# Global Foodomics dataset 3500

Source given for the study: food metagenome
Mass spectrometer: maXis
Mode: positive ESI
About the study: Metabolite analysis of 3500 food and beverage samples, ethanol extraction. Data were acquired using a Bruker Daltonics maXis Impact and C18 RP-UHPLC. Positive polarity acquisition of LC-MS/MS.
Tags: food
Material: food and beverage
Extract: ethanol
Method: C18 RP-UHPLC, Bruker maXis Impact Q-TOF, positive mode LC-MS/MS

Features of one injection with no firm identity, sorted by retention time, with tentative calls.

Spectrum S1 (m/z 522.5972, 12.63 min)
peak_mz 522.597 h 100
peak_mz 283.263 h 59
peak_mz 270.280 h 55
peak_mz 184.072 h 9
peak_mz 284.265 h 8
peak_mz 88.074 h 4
The ion is C36H76N+. A better scan would help confirm this. Some main peaks are unassigned, so the spectrum may be mixed.

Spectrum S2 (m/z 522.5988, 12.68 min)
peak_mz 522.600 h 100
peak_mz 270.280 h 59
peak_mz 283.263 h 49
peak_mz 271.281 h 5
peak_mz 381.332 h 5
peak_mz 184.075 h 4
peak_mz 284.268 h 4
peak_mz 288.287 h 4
Ion formula probably C36H76N+. A better scan would help confirm this. Some main peaks are unassigned, so the spectrum may be mixed.

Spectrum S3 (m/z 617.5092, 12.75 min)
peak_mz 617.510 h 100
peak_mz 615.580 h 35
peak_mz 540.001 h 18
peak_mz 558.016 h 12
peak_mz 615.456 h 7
Reads as inorganic or metal-containing ion. A better scan would help confirm this. (p = 0.78)

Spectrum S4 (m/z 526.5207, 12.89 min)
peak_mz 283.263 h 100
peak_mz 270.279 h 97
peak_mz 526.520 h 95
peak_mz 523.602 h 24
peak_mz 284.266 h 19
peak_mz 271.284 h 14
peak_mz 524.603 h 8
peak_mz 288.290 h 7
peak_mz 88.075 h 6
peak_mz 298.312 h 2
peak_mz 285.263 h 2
Formula candidates: C33H68NO3+ (57% of fragment height). Top candidate: [M+H]+ of C33H67NO3. If C33H68NO3+: assigned ions: 288.290 C17H38NO2+, 283.263 C18H35O2+, 270.279 C17H36NO+, 88.075 C4H10NO+.
